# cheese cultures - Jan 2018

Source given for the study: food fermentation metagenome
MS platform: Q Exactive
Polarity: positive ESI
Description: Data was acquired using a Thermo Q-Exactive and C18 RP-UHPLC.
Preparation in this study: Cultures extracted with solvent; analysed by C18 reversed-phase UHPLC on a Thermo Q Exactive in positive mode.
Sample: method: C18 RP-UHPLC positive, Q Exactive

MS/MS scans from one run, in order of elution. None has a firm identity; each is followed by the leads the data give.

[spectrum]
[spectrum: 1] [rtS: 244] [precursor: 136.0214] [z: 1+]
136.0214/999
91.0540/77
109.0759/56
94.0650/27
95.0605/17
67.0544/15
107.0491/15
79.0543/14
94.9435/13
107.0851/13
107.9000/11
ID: Formula: undetermined. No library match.

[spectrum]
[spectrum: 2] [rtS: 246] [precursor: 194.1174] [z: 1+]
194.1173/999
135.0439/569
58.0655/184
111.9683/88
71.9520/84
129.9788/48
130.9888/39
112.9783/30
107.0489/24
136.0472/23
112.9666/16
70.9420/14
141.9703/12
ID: Likely formula C11H16NO2 ([M]+, ion C11H16NO2+). Estimated probability 0.81.
Peak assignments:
  m/z 58.0655 C3H8N+
  m/z 107.0489 C7H7O+ (loss of C4H9NO)
  m/z 135.0439 C8H7O2+ (loss of C3H9N)
  m/z 194.1173 C11H16NO2+ (precursor)
Candidates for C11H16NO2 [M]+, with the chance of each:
  0.48 (4-carboxyphenyl)methyl-trimethylazanium, C[N+](C)(C)Cc1ccc(C(=O)O)cc1
  0.03 (3-carboxyphenyl)methyl-trimethylazanium, C[N+](C)(C)Cc1cccc(C(=O)O)c1
  0.49 something else

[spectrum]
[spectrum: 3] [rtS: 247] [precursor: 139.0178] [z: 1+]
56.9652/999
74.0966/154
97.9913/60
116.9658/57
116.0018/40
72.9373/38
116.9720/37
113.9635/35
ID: Reads as inorganic or metal-containing ion. Estimated probability 0.80.

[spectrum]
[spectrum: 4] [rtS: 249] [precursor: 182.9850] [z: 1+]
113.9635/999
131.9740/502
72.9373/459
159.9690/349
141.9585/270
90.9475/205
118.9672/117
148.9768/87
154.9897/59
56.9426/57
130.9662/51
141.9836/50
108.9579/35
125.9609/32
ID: Reads as inorganic or metal-containing ion. Estimated probability 0.80.

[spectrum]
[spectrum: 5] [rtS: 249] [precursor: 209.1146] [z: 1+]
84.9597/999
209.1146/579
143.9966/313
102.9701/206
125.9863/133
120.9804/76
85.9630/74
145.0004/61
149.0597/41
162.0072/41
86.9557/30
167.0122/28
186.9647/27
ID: Tentative composition C10H18NaO3+. The call may need more than this one scan. Some main peaks are unassigned, so the spectrum may be mixed.

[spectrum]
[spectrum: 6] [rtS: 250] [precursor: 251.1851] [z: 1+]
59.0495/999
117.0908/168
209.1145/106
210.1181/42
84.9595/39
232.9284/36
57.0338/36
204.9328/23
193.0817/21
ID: [M+H]+ of C12H26O5; best candidate, uncertain: Tetrapropylene glycol, CC(O)COC(C)COC(C)COC(C)CO. Likely class: Organooxygen compounds. Estimated probability 0.52.
Peak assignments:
  m/z 59.0495 C3H7O+
  m/z 117.0908 C6H13O2+
Candidates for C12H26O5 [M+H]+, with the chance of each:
  0.52 Tetrapropylene glycol, CC(O)COC(C)COC(C)COC(C)CO
  0.07 CC(O)COCC(C)OC(C)COCC(C)O
  0.06 1-[2-[2-(2-hydroxypropoxy)propoxy]propoxy]propan-2-ol, CC(O)COCC(C)OCC(C)OCC(C)O
  0.04 3-[3-[3-(3-hydroxypropoxy)propoxy]propoxy]propan-1-ol, OCCCOCCCOCCCOCCCO
  0.31 something else

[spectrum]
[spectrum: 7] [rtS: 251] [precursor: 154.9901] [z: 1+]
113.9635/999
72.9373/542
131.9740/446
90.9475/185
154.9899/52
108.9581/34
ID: Reads as inorganic or metal-containing ion. Estimated probability 0.80.

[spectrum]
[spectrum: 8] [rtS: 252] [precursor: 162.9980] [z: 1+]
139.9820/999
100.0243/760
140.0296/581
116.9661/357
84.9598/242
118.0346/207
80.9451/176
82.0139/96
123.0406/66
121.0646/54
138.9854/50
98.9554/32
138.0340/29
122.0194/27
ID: Reads as inorganic or metal-containing ion. Estimated probability 0.80.

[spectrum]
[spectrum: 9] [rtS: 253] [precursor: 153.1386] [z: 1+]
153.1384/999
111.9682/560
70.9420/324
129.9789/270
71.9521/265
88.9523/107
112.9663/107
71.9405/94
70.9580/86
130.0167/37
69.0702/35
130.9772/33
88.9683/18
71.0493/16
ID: Tentative composition C9H17N2+. This ion alone may not settle the call. Some main peaks are unassigned, so the spectrum may be mixed.

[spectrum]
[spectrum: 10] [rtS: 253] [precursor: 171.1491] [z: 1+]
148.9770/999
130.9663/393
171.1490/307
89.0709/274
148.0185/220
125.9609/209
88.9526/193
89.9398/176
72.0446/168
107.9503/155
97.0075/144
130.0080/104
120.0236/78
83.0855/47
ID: Tentative composition C9H19N2O+. Some main peaks are unassigned, so the spectrum may be mixed.

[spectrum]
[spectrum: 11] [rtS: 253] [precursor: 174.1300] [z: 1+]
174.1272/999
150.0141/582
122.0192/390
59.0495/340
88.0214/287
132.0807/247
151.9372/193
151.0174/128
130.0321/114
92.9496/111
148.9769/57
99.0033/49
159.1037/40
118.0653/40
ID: Formula: undetermined. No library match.

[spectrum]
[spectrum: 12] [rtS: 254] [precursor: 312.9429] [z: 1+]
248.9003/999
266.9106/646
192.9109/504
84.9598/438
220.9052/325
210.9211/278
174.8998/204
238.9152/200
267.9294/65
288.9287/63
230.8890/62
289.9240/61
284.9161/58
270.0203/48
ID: Reads as inorganic or metal-containing ion. Estimated probability 0.80.

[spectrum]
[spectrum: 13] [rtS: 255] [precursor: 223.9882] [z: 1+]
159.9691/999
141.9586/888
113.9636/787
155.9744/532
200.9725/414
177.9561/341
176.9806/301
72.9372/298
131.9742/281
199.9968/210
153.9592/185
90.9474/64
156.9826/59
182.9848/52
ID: Reads as inorganic or metal-containing ion. Estimated probability 0.80.

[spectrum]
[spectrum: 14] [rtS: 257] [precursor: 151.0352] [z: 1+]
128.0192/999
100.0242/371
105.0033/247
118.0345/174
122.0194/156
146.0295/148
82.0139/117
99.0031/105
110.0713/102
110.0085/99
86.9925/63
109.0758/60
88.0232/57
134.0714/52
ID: Probably not a sample metabolite as such: magnesium adduct ion, MgC5H7N2O2+. Estimated probability 0.81.

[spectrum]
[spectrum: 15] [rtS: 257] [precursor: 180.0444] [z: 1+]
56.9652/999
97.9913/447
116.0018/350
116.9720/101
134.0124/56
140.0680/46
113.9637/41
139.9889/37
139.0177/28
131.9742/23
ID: Probably not a sample metabolite as such: calcium adduct ion, CaC6H10N3O+. Estimated probability 0.94.
